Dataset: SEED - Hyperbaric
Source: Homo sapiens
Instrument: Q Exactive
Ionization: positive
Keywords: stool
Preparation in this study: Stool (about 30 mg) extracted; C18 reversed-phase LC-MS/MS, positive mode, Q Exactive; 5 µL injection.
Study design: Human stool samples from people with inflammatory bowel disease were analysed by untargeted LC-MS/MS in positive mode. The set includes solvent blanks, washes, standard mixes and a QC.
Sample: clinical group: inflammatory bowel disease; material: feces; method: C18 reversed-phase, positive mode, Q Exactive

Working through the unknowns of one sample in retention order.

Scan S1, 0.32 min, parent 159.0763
60.081 -> I=22 C3H10N+ (C3HNO3 lost)
70.065 -> I=97 C4H8N+ (C2H3NO3 lost)
72.081 -> I=24 C4H10N+ (C2HNO3 lost)
84.081 -> I=26 C5H10N+ (CHNO3 lost)
86.060 -> I=16 C4H8NO+ (C2H3NO2 lost)
86.096 -> I=100
101.060 -> I=39 C5H9O2+ (CH2N2O lost)
113.071 -> I=65 C5H9N2O+ (CH2O2 lost)
142.123 -> I=46
159.076 -> I=15 precursor
Assignment: Likely formula C6H10N2O3 ([M+H]+, ion C6H11N2O3+).

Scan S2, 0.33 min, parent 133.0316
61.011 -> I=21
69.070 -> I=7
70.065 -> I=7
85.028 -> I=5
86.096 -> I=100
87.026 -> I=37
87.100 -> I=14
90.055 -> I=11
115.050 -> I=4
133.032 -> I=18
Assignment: Losses from the precursor: CH2O2 to 87.026. Fragments with one fitting formula: 69.070 C5H9+.

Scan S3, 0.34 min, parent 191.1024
70.065 -> I=31 C4H8N+
72.081 -> I=41 C4H10N+
73.084 -> I=21
74.060 -> I=48 C3H8NO+
84.044 -> I=20 C4H6NO+
84.081 -> I=40 C5H10N+
88.022 -> I=100
110.071 -> I=21
129.102 -> I=16 C6H13N2O+ (CH2O3 lost)
146.027 -> I=34
Assignment: Likely formula C7H14N2O4 ([M+H]+, ion C7H15N2O4+). Likely class: Carboxylic acids and derivatives.
Possible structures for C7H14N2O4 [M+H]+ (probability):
- alanyl-threonine, CC(N)C(=O)NC(C(=O)O)C(C)O, p=47%
- 2-(3-aminopropanoylamino)-3-hydroxybutanoic acid, CC(O)C(NC(=O)CCN)C(=O)O, p=3%
- not listed, p=50%

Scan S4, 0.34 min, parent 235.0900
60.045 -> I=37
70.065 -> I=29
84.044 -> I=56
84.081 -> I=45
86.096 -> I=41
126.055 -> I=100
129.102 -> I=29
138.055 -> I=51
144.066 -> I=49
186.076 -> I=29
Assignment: Fragments with one fitting formula: 84.081 C5H10N+, 84.044 C4H6NO+, 70.065 C4H8N+, 60.045 C2H6NO+. Commonly read as 84.081 (lysine or pipecolate immonium), 84.044 (glutamate or glutamine fragment), 70.065 (proline immonium), though other structures fit.

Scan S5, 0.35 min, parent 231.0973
70.065 -> I=27 C4H8N+
84.081 -> I=26 C5H10N+
88.039 -> I=29 C3H6NO2+
100.076 -> I=30 C5H10NO+
116.071 -> I=100 C5H10NO2+
129.102 -> I=21 C6H13N2O+
152.071 -> I=31 C8H10NO2+ (CH5NO3 lost)
171.076 -> I=30 C7H11N2O3+ (C2H4O2 lost)
196.060 -> I=62 C9H10NO4+ (H2O + NH3 lost)
198.076 -> I=21
Assignment: [M+H]+ of C9H14N2O5; a weak lead is Aspartyl-proline, NC(CC(=O)O)C(=O)N1CCCC1C(=O)O or something close to it. Likely class: Carboxylic acids and derivatives.
Possible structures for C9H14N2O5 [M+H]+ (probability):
- Aspartyl-proline, NC(CC(=O)O)C(=O)N1CCCC1C(=O)O, p=63%
- not listed, p=37%

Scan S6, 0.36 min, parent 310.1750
84.044 -> I=12 C4H6NO+
84.081 -> I=100 C5H10N+
86.096 -> I=11 C5H12N+
129.102 -> I=49 C6H13N2O+
130.050 -> I=16 C5H8NO3+
136.076 -> I=99 C8H10NO+
137.046 -> I=19
147.076 -> I=16 C5H11N2O3+
175.108 -> I=13 C7H15N2O3+
310.175 -> I=13 precursor
Assignment: [M+H]+ of C15H23N3O4; a weak lead is H-Lys-Tyr-OH, NCCCCC(N)C(=O)NC(Cc1ccc(O)cc1)C(=O)O or something close to it. Likely class: Carboxylic acids and derivatives.
Possible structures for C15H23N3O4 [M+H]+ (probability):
- H-Lys-Tyr-OH, NCCCCC(N)C(=O)NC(Cc1ccc(O)cc1)C(=O)O, p=39%
- tyrosyllysine, NCCCCC(NC(=O)C(N)Cc1ccc(O)cc1)C(=O)O, p=16%
- not listed, p=45%

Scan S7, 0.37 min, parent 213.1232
70.065 -> I=100 C4H8N+
72.937 -> I=4
113.964 -> I=19
116.071 -> I=25 C5H10NO2+ (C5H7NO lost)
131.974 -> I=11
213.123 -> I=33 precursor
Assignment: Likely Pro-Pro, O=C(O)C1CCCN1C(=O)C1CCCN1 or a close isomer (C10H16N2O3, [M+H]+). Likely class: Carboxylic acids and derivatives.
Possible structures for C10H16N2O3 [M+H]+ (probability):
- Pro-Pro, O=C(O)C1CCCN1C(=O)C1CCCN1, p=72%
- not listed, p=28%

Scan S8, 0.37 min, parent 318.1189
72.081 -> I=48 C4H10N+
84.081 -> I=28 C5H10N+
86.096 -> I=33 C5H12N+
116.071 -> I=32 C5H10NO2+
129.102 -> I=31
136.076 -> I=29 C8H10NO+
137.046 -> I=100
165.055 -> I=32 C9H9O3+
182.081 -> I=39 C9H12NO3+
183.113 -> I=35
Assignment: Ion formula probably C13H20NO8+. This ion alone may not settle the call.
